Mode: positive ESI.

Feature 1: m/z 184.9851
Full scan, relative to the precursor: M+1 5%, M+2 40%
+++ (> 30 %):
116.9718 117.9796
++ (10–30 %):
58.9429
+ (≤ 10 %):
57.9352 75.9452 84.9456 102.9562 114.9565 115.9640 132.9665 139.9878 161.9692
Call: Likely inorganic or metal-containing ion. (p = 0.80). tR 15.2 min. CE 40.

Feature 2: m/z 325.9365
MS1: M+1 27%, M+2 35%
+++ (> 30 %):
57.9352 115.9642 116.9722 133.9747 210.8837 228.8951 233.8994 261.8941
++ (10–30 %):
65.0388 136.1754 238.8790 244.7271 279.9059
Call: Likely inorganic or metal-containing ion. (p = 0.80). tR 15.2 min. CE 40.

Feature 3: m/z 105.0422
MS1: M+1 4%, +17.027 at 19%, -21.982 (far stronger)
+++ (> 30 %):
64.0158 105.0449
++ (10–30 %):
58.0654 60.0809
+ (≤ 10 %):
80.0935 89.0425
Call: Unassigned. tR 15.0 min. CE 40.

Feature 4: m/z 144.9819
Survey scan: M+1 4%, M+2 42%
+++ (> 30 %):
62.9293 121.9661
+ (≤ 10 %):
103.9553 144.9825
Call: Likely inorganic or metal-containing ion. (p = 0.80). tR 15.1 min. CE 40.

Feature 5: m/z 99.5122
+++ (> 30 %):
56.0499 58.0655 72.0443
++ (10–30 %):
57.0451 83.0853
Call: Not annotated. tR 15.1 min. CE 40.

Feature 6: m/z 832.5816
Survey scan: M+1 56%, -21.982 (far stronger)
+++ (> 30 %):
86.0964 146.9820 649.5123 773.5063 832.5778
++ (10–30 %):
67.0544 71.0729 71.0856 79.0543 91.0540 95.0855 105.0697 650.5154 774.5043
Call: Ion C46H84NNaO8P+, likely [M+Na]+ of C46H84NO8P; structure open. Likely class: Glycerophospholipids. (p = 0.82). tR 15.1 min. CE 40.
Annotated peaks: 67.0544 C5H7+ | 71.0856 C5H11+ | 79.0543 C6H7+ | 86.0964 C5H12N+ | 91.0540 C7H7+ | 95.0855 C7H11+ | 105.0697 C8H9+ | 146.9820 C2H5NaO4P+ | 773.5063 C43H75NaO8P+ (loss of C3H9N) | 774.5043 C42H74NNaO8P+ (loss of C4H10) | 832.5778 C46H84NNaO8P+ (precursor)

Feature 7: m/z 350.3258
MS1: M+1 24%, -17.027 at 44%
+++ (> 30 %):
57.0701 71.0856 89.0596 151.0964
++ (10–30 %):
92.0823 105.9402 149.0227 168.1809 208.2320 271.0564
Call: [M+NH4]+ of C19H40O4; a weak lead is 2-[2-(2-tridecoxyethoxy)ethoxy]ethanol, CCCCCCCCCCCCCOCCOCCOCCO or something close to it. Likely class: Organooxygen compounds. (p = 0.52). tR 15.1 min. CE 40.
Annotated peaks: 57.0701 C4H9+ | 71.0856 C5H11+ | 151.0964 C6H15O4+
Structure candidates for C19H40O4 [M+NH4]+, most likely first: 2-[2-(2-tridecoxyethoxy)ethoxy]ethanol, CCCCCCCCCCCCCOCCOCCOCCO (28%) | 2-[2-[2-(11-methyldodecoxy)ethoxy]ethoxy]ethanol, CC(C)CCCCCCCCCCOCCOCCOCCO (6%) | none of these (66%)

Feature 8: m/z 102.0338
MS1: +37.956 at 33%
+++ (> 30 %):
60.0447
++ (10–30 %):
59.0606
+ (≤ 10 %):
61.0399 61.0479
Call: No annotation. tR 15.1 min. CE 40.

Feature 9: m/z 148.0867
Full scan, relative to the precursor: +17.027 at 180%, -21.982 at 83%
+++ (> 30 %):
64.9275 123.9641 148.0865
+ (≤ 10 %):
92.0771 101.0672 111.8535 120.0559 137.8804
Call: Likely inorganic or metal-containing ion. (p = 0.80). tR 15.0 min. CE 40.

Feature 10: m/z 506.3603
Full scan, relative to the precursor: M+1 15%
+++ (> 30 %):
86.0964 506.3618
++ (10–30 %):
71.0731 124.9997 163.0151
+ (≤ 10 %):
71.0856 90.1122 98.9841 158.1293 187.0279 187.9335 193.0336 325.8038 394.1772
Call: Tentative composition C26H53NO6P+. (p = 0.56). tR 15.1 min. CE 40.
Annotated peaks: 71.0856 C5H11+ | 86.0964 C5H12N+ | 98.9841 H4O4P+ | 124.9997 C2H6O4P+ | 163.0151 C5H8O4P+ | 506.3618 C26H53NO6P+ (precursor)

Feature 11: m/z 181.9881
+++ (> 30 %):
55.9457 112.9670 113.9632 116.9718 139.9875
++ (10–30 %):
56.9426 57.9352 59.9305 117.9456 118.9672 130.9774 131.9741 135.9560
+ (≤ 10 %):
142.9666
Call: Likely inorganic or metal-containing ion. (p = 0.80). tR 15.0 min. CE 40.

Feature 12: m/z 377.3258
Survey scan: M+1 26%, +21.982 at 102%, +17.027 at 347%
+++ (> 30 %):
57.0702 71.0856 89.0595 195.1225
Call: [M+H]+ of C21H44O5; a weak lead is 2-[2-[2-(2-tridecoxyethoxy)ethoxy]ethoxy]ethanol, CCCCCCCCCCCCCOCCOCCOCCOCCO or something close to it. (p = 0.55). tR 15.0 min. CE 40.
Annotated peaks: 57.0702 C4H9+ | 71.0856 C5H11+ | 195.1225 C8H19O5+
Structure candidates for C21H44O5 [M+H]+, most likely first: 2-[2-[2-(2-tridecoxyethoxy)ethoxy]ethoxy]ethanol, CCCCCCCCCCCCCOCCOCCOCCOCCO (55%) | 2-[2-(2-hydroxyethoxy)ethoxy]-1-pentadecoxyethanol, CCCCCCCCCCCCCCCOC(O)COCCOCCO (8%) | 2-[2-[2-(2-tridecan-7-yloxyethoxy)ethoxy]ethoxy]ethanol, CCCCCCC(CCCCCC)OCCOCCOCCOCCO (7%) | 2-[2-[2-(2-tridecan-6-yloxyethoxy)ethoxy]ethoxy]ethanol, CCCCCCCC(CCCCC)OCCOCCOCCOCCO (5%) | none of these (25%)

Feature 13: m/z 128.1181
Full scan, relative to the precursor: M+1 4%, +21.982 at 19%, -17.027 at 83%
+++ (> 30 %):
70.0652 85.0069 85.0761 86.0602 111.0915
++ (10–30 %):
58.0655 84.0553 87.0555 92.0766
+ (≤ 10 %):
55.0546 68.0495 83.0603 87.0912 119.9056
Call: Ion C6H14N3+, likely [M+H]+ of C6H13N3; structure open. (p = 0.84). tR 15.2 min. CE 40.
Annotated peaks: 55.0546 C4H7+ (loss of C2H7N3) | 58.0655 C3H8N+ (loss of C3H6N2) | 68.0495 C4H6N+ (loss of C2H8N2) | 70.0652 C4H8N+ (loss of C2H6N2) | 83.0603 C4H7N2+ (loss of C2H7N) | 84.0553 C3H6N3+ (loss of C3H8) | 85.0761 C4H9N2+ (loss of C2H5N) | 87.0912 C4H11N2+ (loss of C2H3N) | 111.0915 C6H11N2+ (loss of NH3)
Structure candidates for C6H13N3 [M+H]+, most likely first: 2-(2-methyl-4,5-dihydroimidazol-1-yl)ethanamine, CC1=NCCN1CCN (22%) | (2-methyl-1,4,5,6-tetrahydropyrimidin-6-yl)methanamine, CC1=NCCC(CN)N1 (6%) | 2,6-dimethyl-1,4,5,6-tetrahydropyrimidin-4-amine, CC1=NC(N)CC(C)N1 (4%) | none of these (68%)

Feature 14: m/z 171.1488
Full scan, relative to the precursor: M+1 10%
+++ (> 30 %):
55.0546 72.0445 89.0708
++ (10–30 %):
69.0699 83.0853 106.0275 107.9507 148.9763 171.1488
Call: Ion C9H19N2O+, likely [M+H]+ of C9H18N2O; structure open. (p = 0.88). tR 15.1 min. CE 40.
Annotated peaks: 55.0546 C4H7+ | 69.0699 C5H9+ | 72.0445 C3H6NO+ (loss of C6H13N) | 83.0853 C6H11+ (loss of C3H8N2O) | 89.0708 C3H9N2O+ (loss of C6H10) | 171.1488 C9H19N2O+ (precursor)
Structure candidates for C9H18N2O [M+H]+, most likely first: 3-Cyclohexyl-1,1-dimethylurea, CN(C)C(=O)NC1CCCCC1 (27%) | none of these (73%)

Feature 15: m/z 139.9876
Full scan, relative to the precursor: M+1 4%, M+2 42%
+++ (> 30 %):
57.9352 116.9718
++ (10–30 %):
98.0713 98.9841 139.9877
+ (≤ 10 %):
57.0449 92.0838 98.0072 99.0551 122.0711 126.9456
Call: Likely inorganic or metal-containing ion. (p = 0.80). tR 15.0 min. CE 40.

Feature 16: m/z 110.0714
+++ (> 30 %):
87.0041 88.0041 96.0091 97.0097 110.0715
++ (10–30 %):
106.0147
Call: Ion C5H8N3+, likely [M+H]+ of C5H7N3; structure open. Some main peaks are unassigned, so the spectrum may be mixed. The spectrum may be mixed. tR 15.1 min. CE 40.

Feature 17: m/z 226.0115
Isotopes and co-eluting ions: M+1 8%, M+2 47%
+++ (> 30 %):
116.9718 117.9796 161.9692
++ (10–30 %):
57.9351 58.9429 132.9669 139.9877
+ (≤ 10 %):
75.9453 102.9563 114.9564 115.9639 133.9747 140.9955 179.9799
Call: Likely inorganic or metal-containing ion. (p = 0.80). tR 15.2 min. CE 40.

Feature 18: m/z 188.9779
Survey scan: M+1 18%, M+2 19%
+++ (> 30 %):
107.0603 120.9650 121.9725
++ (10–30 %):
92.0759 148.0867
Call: Likely inorganic or metal-containing ion. This scan alone may not settle the call. (p = 0.78). tR 15.1 min. CE 40.

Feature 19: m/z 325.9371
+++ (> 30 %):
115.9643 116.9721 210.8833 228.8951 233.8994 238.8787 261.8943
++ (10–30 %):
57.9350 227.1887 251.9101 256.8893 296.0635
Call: Likely inorganic or metal-containing ion. (p = 0.80). tR 15.0 min. CE 40.

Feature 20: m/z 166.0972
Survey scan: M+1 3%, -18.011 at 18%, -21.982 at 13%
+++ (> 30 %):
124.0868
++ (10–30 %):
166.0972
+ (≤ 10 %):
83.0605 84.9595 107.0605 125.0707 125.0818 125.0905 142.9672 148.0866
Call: Ion C8H12N3O+, likely [M+H]+ of C8H11N3O; structure open. (p = 0.83). tR 15.2 min. CE 40.
Annotated peaks: 83.0605 C4H7N2+ (loss of C4H5NO) | 107.0605 C6H7N2+ (loss of C2H5NO) | 124.0868 C6H10N3+ (loss of C2H2O) | 148.0866 C8H10N3+ (loss of H2O) | 166.0972 C8H12N3O+ (precursor)

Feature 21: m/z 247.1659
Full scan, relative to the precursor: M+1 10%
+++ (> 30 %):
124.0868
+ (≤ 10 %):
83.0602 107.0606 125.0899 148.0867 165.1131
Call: Tentative composition C12H19N6+. (p = 0.74). tR 15.1 min. CE 40.
Annotated peaks: 83.0602 C4H7N2+ | 124.0868 C6H10N3+ | 148.0867 C8H10N3+ (loss of C4H9N3)

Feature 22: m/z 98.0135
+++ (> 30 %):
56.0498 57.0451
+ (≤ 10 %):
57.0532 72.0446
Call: No confident match or formula. The spectrum may be mixed. tR 15.2 min. CE 40.

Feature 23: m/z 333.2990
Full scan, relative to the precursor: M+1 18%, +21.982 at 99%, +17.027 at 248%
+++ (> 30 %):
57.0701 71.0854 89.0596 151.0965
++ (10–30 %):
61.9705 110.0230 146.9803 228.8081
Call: [M+H]+ of C19H40O4; a weak lead is 2-[2-(2-tridecoxyethoxy)ethoxy]ethanol, CCCCCCCCCCCCCOCCOCCOCCO or something close to it. (p = 0.65). tR 15.1 min. CE 40.
Annotated peaks: 57.0701 C4H9+ | 71.0854 C5H11+ | 151.0965 C6H15O4+
Structure candidates for C19H40O4 [M+H]+, most likely first: 2-[2-(2-tridecoxyethoxy)ethoxy]ethanol, CCCCCCCCCCCCCOCCOCCOCCO (65%) | 2-[2-(2-tridecan-6-yloxyethoxy)ethoxy]ethanol, CCCCCCCC(CCCCC)OCCOCCOCCO (4%) | none of these (31%)

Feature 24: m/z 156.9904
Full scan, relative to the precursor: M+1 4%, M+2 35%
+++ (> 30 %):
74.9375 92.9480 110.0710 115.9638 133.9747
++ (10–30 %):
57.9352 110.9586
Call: Likely inorganic or metal-containing ion. (p = 0.80). tR 15.1 min. CE 40.

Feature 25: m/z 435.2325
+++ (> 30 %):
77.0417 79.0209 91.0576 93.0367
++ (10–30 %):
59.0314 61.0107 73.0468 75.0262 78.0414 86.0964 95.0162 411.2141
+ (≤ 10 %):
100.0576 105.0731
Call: Unknown. tR 15.0 min. CE 40.

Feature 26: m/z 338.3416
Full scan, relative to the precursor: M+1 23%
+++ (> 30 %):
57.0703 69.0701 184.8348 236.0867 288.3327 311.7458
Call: Tentative composition C22H44NO+. Some main peaks are unassigned, so the spectrum may be mixed. tR 15.2 min. CE 40.

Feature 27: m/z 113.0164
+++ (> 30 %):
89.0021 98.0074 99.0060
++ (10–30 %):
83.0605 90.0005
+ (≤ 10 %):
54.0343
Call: No annotation. tR 15.1 min. CE 40.

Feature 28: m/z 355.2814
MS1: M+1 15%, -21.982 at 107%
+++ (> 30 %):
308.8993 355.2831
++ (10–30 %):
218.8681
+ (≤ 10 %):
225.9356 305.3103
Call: The ion is C19H40NaO4+. Another ion of the same compound would help confirm this. tR 15.2 min. CE 40.

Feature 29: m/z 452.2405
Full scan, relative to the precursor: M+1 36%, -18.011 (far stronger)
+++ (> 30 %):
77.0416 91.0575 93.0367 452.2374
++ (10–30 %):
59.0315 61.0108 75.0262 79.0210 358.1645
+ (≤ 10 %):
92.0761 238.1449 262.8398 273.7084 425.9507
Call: Ranked ion formulas (unconfirmed): C28H35FNOS+, score 0.32. tR 15.1 min. CE 40.

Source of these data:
Source: Canis lupus familiaris
Mass spectrometer: Thermo Q Exactive Orbitrap
This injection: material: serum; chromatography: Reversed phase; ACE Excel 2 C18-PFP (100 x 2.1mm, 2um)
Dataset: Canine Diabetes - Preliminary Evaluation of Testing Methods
